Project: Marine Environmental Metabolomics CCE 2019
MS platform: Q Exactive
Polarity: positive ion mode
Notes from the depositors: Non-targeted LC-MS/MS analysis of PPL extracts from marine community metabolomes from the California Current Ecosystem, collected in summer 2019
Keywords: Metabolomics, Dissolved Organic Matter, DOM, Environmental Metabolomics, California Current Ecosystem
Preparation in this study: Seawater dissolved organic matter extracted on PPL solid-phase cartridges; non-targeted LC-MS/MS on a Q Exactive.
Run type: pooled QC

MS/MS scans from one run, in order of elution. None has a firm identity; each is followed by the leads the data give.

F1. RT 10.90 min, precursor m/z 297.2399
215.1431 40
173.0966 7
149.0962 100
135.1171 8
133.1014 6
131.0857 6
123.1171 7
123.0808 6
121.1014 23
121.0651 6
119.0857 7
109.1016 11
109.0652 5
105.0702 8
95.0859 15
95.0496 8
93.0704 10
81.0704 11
Ion formula C16H34NaO3+; adduct and structure open. This ion alone may not settle the call.

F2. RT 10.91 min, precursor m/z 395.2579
395.2552 29 C26H35O3+ precursor
237.1120 98
209.1172 100 C12H17O3+
205.1223 23 C13H17O2+
191.1432 16 C13H19O+
189.1275 25 C13H17O+
173.1326 64 C13H17+
161.0963 18 C11H13O+
145.1012 34
133.1014 39 C10H13+
133.0860 16
131.0858 18 C10H11+
123.0806 30 C8H11O+
121.1014 23 C9H13+
119.0857 18 C9H11+
105.0704 21 C8H9+
95.0497 19 C6H7O+
89.0602 41
Ion formula probably C26H35O3+.

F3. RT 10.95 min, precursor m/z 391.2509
291.1741 11
171.1171 11 C13H15+
159.1178 11 C12H15+
149.0235 100
147.1169 10 C11H15+
145.1014 9
133.1017 22 C10H13+
123.1171 15 C9H15+
121.1012 20 C9H13+
119.0860 16 C9H11+
109.1016 24 C8H13+
107.0861 19 C8H11+
105.0704 11 C8H9+
95.0860 25 C7H11+
93.0704 14 C7H9+
83.0861 11 C6H11+
81.0705 22 C6H9+
79.0549 11 C6H7+
Ion C20H39O5S+, likely [M+H]+ of C20H38O5S; structure open. A better scan would help confirm this.
Chance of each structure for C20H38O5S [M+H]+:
CCCCC(CC)COC(=O)CS(=O)CC(=O)OCC(CC)CCCC (in silico), p=0.10
bis(2-ethylhexyl) 2-hydroxysulfanylbutanedioate, CCCCC(CC)COC(=O)CC(SO)C(=O)OCC(CC)CCCC, p=0.03
none of these, p=0.87

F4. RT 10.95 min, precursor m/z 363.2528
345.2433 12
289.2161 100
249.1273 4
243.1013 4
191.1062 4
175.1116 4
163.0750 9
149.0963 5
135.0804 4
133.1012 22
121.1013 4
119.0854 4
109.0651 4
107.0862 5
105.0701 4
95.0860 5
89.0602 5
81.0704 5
Ion C22H35O4+, likely [M+H]+ of C22H34O4; structure open.

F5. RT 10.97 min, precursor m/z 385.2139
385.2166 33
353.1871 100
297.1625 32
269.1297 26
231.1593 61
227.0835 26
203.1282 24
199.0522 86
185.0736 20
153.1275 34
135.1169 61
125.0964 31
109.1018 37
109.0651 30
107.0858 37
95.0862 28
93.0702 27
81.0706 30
Small ions: 153.1275 C10H17O+, 135.1169 C10H15+, 125.0964 C8H13O+, 109.1018 C8H13+, 109.0651 C7H9O+, 107.0858 C8H11+, 95.0862 C7H11+, 93.0702 C7H9+, 81.0706 C6H9+.

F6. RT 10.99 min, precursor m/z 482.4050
465.3783 5
283.1751 60
239.1489 4 C10H23O6+
195.1231 5 C8H19O5+
177.1123 19
133.0861 65
89.0603 100
85.1018 5 C6H13+
Ion C25H56NO7+, likely [M+NH4]+ of C25H52O7; structure open. Class: Organooxygen compounds.
Chance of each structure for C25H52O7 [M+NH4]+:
CCCCCCCCCCCCCOCCOCCOCCOCCOCCOCCO, p=0.27
CCCCCCCCCCCC(C)OCCOCCOCCOCCOCCOCCO (in silico), p=0.08
none of these, p=0.65

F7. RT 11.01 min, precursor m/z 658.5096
459.2809 4 C20H43O11+
433.0856 3
406.8259 4
294.8686 3
183.0189 3
177.1125 14 C8H17O4+
175.0966 4
163.1124 4
145.1020 4
133.0863 50 C6H13O3+
131.0699 4 C6H11O3+
121.1016 5 C9H13+
117.0910 9 C6H13O2+
109.1015 5 C8H13+
97.1015 6 C7H13+
89.0603 100 C4H9O2+
87.0446 7 C4H7O2+
85.1017 14 C6H13+
Ion C33H72NO11+, likely [M+NH4]+ of C33H68O11; structure open.
Chance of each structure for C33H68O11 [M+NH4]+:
C13-Alcohol-10-ethoxylate, CCCCCCCCCCCCCOCCOCCOCCOCCOCCOCCOCCOCCOCCOCCO, p=0.22
CCCCCCCCCCCC(C)OCCOCCOCCOCCOCCOCCOCCOCCOCCOCCO, p=0.20
CC(C)CCCCCCCCCCOCCOCCOCCOCCOCCOCCOCCOCCOCCOCCO, p=0.05
none of these, p=0.53

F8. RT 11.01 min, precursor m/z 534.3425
517.3173 29 C30H45O7+ loss of NH3
461.2532 27
317.1780 5
293.1739 25
237.1122 100 C13H17O4+
209.1174 68 C12H17O3+
181.0495 6 C9H9O4+
135.1173 6 C10H15+
135.0805 7 C9H11O+
133.1015 6 C10H13+
121.1017 7 C9H13+
119.0860 6 C9H11+
109.1015 5 C8H13+
107.0861 6 C8H11+
105.0705 6 C8H9+
95.0859 8 C7H11+
93.0704 6 C7H9+
81.0704 6 C6H9+
Ion C30H48NO7+, likely [M+NH4]+ of C30H44O7; structure open.

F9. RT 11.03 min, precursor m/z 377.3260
297.2411 6
195.1228 60 C8H19O5+
177.1124 7
159.1169 5 C12H15+
151.0963 11 C6H15O4+
147.1166 7 C11H15+
145.1013 5
133.0862 52
123.1170 4
121.1013 7 C9H13+
119.0857 5 C9H11+
109.1014 5 C8H13+
107.0703 5 C4H11O3+
95.0862 5 C7H11+
89.0603 100
85.1017 15 C6H13+
83.0860 4 C6H11+
81.0704 7 C6H9+
[M+H]+ of C21H44O5; a weak lead is 2-[2-[2-(2-tridecoxyethoxy)ethoxy]ethoxy]ethanol, CCCCCCCCCCCCCOCCOCCOCCOCCO or something close to it. Class: Organooxygen compounds.
Chance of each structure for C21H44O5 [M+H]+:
2-[2-[2-(2-tridecoxyethoxy)ethoxy]ethoxy]ethanol, CCCCCCCCCCCCCOCCOCCOCCOCCO, p=0.60
none of these, p=0.40

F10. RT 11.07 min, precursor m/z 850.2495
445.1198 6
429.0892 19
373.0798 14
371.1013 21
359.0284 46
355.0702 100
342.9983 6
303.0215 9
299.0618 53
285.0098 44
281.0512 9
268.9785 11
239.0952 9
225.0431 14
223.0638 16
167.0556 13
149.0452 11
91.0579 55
Likely siloxane background ion.

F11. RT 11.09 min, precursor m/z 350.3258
333.2999 15
318.2148 4
262.1883 7
164.0787 2
163.0753 2
151.0966 69 C6H15O4+
133.0861 27
107.0707 5 C4H11O3+
97.1017 2
89.0603 100
85.1018 15 C6H13+
[M+NH4]+ of C19H40O4; a weak lead is 2-[2-(2-tridecoxyethoxy)ethoxy]ethanol, CCCCCCCCCCCCCOCCOCCOCCO or something close to it. Class: Organooxygen compounds.
Chance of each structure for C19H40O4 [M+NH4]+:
2-[2-(2-tridecoxyethoxy)ethoxy]ethanol, CCCCCCCCCCCCCOCCOCCOCCO, p=0.56
none of these, p=0.44

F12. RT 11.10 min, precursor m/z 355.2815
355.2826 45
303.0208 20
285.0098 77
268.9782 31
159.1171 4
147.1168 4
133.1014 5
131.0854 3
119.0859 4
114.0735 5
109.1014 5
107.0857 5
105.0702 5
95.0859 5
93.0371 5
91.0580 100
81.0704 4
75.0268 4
Ion formula C19H40NaO4+; adduct and structure open. This ion alone may not settle the call. Much of the strong signal is not assigned to this ion.

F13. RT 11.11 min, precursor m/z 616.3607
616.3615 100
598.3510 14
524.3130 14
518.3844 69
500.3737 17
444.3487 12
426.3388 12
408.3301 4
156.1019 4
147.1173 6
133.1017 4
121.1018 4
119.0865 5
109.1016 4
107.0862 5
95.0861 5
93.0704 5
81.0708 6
Ranked ion formulas (unconfirmed): C31H55NO9P+ (86% of fragment height). If right, neutral C31H54NO9P, [M+H]+. Under C31H55NO9P+: fragment formulas: 598.3510 C31H53NO8P+, 518.3844 C31H52NO5+, 444.3487 C28H46NO3+, 426.3388 C28H44NO2+, 156.1019 C8H14NO2+, 147.1173 C11H15+, 133.1017 C10H13+, 121.1018 C9H13+, 119.0865 C9H11+, 109.1016 C8H13+, 107.0862 C8H11+, 95.0861 C7H11+, 93.0704 C7H9+, 81.0708 C6H9+. Neutral losses: H2O to 598.3510, H3PO4 to 518.3844.

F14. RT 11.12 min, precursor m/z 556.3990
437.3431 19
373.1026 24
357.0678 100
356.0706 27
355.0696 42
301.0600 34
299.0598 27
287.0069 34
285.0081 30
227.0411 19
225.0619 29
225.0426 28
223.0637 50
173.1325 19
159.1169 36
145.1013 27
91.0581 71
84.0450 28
Ion formula C34H54NO5+; adduct and structure open. A better scan would help confirm this. Much of the strong signal is not assigned to this ion.

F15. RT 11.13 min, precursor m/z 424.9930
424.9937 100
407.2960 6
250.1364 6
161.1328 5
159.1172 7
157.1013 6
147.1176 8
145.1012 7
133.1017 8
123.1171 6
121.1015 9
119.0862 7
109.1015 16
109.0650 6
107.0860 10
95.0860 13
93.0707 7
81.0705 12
Small ions: 161.1328 C12H17+, 159.1172 C12H15+, 157.1013 C12H13+, 147.1176 C11H15+, 133.1017 C10H13+, 123.1171 C9H15+, 121.1015 C9H13+, 119.0862 C9H11+, 109.1015 C8H13+, 109.0650 C7H9O+, 107.0860 C8H11+, 95.0860 C7H11+, 93.0707 C7H9+, 81.0705 C6H9+.

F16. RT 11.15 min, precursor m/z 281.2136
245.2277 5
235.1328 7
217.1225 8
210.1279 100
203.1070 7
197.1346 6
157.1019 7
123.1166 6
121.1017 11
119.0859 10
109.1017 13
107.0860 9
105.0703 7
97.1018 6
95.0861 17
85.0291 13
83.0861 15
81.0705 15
Small ions: 121.1017 C9H13+, 109.1017 C8H13+, 107.0860 C8H11+, 97.1018 C7H13+, 95.0861 C7H11+, 85.0291 C4H5O2+, 83.0861 C6H11+, 81.0705 C6H9+.

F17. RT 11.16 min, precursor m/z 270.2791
270.2793 100 C17H36NO+ precursor
229.1196 7
207.1020 1
202.1094 2
201.8167 1
188.0934 2
174.8605 1
158.1541 33 C9H20NO+
149.0822 1
147.0663 10
134.0712 1
85.1019 2 C6H13+
Ion formula probably C17H36NO+. A better scan would help confirm this.
Chance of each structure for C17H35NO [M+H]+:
Capsi-amide, CC(=O)NCCCCCCCCCCCCC(C)C, p=0.21
none of these, p=0.79

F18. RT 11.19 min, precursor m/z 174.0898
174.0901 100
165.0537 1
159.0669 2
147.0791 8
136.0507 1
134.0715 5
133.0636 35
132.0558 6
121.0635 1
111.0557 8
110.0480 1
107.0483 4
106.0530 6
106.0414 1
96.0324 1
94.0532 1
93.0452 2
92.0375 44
Neutral losses: HCN to 147.0791. Small ions: 134.0715 C7H8N3+, 132.0558 C7H6N3+.

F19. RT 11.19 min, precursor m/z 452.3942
435.3685 5 C24H51O6+ loss of NH3
239.1490 76 C10H23O6+
195.1225 6 C8H19O5+
177.1122 12
151.0968 8 C6H15O4+
149.0234 3
133.0861 81
109.1016 3
89.0603 100
85.1017 5 C6H13+
Likely CCCCCCCCCCCCCCOCCOCCOCCOCCOCCO or a close isomer (C24H50O6, [M+NH4]+).
Chance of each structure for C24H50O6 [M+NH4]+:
CCCCCCCCCCCCCCOCCOCCOCCOCCOCCO, p=0.74
none of these, p=0.26

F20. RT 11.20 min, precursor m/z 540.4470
327.2010 34
285.2870 4
284.2875 10
283.2810 5
239.1497 5 C10H23O6+
177.1127 23
159.1166 4 C12H15+
157.1015 4 C12H13+
144.1421 4
135.1178 4
133.0862 67
119.0859 4 C9H11+
109.1018 5 C8H13+
107.0860 4
105.0705 5 C8H9+
95.0863 4 C7H11+
89.0603 100
85.1018 8 C6H13+
Ion formula probably C28H62NO8+. A better scan would help confirm this.
Chance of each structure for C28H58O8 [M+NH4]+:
CCCCCCCCCCCCCCOCCOCCOCCOCCOCCOCCOCCO, p=0.24
none of these, p=0.76

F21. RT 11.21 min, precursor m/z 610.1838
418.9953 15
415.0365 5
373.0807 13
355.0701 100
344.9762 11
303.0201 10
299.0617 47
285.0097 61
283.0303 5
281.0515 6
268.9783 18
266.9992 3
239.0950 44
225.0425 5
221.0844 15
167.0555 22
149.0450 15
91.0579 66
Likely siloxane background ion.

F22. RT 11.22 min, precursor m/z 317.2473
317.2471 100 C21H33O2+ precursor
285.2217 17 C20H29O+ loss of CH4O
267.2106 19
161.1329 16 C12H17+
159.1170 16 C12H15+
147.1168 26 C11H15+
145.1015 19
135.1166 20 C10H15+
133.1014 33 C10H13+
121.1015 26 C9H13+
119.0860 24 C9H11+
109.1015 22 C8H13+
107.0859 26 C8H11+
105.0702 23 C8H9+
95.0861 22 C7H11+
93.0705 18 C7H9+
91.0548 18 C7H7+
81.0704 24 C6H9+
Tentatively the lipid FA 20:5 methyl ester (C21H32O2, [M+H]+).

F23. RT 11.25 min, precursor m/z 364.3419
347.3155 3
332.2665 22
305.3755 2
304.2727 3
275.9924 2
265.8546 2
151.0967 100 C6H15O4+
149.0236 5
139.0423 3
133.0861 19
107.0708 4 C4H11O3+
93.0708 2
89.0603 89
85.1017 11 C6H13+
[M+NH4]+ of C20H42O4; a weak lead is 2-[2-(2-tetradecoxyethoxy)ethoxy]ethanol, CCCCCCCCCCCCCCOCCOCCOCCO or something close to it. Class: Organooxygen compounds.
Chance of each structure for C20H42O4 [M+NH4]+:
2-[2-(2-tetradecoxyethoxy)ethoxy]ethanol, CCCCCCCCCCCCCCOCCOCCOCCO, p=0.59
none of these, p=0.41

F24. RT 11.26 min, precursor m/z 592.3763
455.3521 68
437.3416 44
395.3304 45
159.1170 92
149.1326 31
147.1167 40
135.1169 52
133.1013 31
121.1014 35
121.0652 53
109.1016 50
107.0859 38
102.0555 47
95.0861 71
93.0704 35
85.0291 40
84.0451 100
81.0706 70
Ranked ion formulas (unconfirmed): C33H55NO6P+ (95% of fragment height). Under C33H55NO6P+: fragment formulas: 395.3304 C21H48O4P+, 159.1170 C12H15+, 149.1326 C11H17+, 147.1167 C11H15+, 135.1169 C10H15+, 133.1013 C10H13+, 121.1014 C9H13+, 121.0652 C8H9O+, 109.1016 C8H13+, 107.0859 C8H11+, 102.0555 C4H8NO2+, 95.0861 C7H11+, 93.0704 C7H9+, 85.0291 C4H5O2+, 84.0451 C4H6NO+, 81.0706 C6H9+.

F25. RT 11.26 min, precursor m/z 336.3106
319.2834 19
295.1437 3
257.2475 2
151.0966 67 C6H15O4+
133.0862 29
107.0707 7 C4H11O3+
103.0760 4 C5H11O2+
99.1176 3
97.1018 4 C7H13+
95.0859 3
89.0603 100
87.0448 3
85.1018 18 C6H13+
81.0706 2
Likely Triethylene Glycol Monododecyl Ether, CCCCCCCCCCCCOCCOCCOCCO or a close isomer (C18H38O4, [M+NH4]+). Class: Organooxygen compounds.
Chance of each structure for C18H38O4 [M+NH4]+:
Triethylene Glycol Monododecyl Ether, CCCCCCCCCCCCOCCOCCOCCO, p=0.72
2-[2-[2-(10-methylundecoxy)ethoxy]ethoxy]ethanol, CC(C)CCCCCCCCCOCCOCCOCCO, p=0.06
2-[2-[2-(3-methylundecoxy)ethoxy]ethoxy]ethanol, CCCCCCCCC(C)CCOCCOCCOCCO, p=0.05
2-[2-[2-(9-methylundecoxy)ethoxy]ethoxy]ethanol, CCC(C)CCCCCCCCOCCOCCOCCO, p=0.04
2-[2-[2-(5-methylundecoxy)ethoxy]ethoxy]ethanol, CCCCCCC(C)CCCCOCCOCCOCCO, p=0.03
none of these, p=0.10
